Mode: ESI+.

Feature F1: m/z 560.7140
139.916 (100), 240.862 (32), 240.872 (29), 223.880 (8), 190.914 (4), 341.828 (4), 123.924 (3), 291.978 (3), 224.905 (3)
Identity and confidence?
Reads as inorganic or metal-containing ion. RT 25 s.

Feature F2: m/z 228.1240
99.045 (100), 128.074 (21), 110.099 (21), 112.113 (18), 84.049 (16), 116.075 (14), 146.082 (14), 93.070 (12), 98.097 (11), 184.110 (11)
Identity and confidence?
The ion is C11H18NO4+. This scan alone may not settle the call. RT 156 s.
Peak formulas, by exact mass: 146.082 C6H12NO3+ (loss of C5H6O) | 112.113 C7H14N+ | 99.045 C5H7O2+ | 98.097 C6H12N+ | 93.070 C7H9+

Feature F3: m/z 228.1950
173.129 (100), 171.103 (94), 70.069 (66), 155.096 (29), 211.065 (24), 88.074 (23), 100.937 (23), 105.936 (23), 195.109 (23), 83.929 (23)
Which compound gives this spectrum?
Ion formula probably C13H26NO2+. RT 366 s.

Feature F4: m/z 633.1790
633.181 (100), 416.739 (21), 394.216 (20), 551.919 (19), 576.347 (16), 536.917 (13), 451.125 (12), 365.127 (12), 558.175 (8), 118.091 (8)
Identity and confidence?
Ion formula probably C28H34NaO15+. RT 440 s.

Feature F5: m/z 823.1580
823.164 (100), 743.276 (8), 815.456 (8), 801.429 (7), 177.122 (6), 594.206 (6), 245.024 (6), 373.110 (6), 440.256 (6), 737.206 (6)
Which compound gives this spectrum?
Ion formula probably C41H36KO16+. Another ion of the same compound would help confirm this. RT 549 s.

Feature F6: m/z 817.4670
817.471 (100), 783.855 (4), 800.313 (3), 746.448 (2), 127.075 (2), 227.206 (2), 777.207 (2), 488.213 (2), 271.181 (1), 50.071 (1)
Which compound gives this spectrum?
Ion formula probably C40H74KO14+. Another ion of the same compound would help confirm this. RT 587 s.

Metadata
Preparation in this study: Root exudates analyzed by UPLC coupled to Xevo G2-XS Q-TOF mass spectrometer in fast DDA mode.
Sample: run type: pooled QC
Data set: CoverCrop RootExudates LCMS/MS DDA
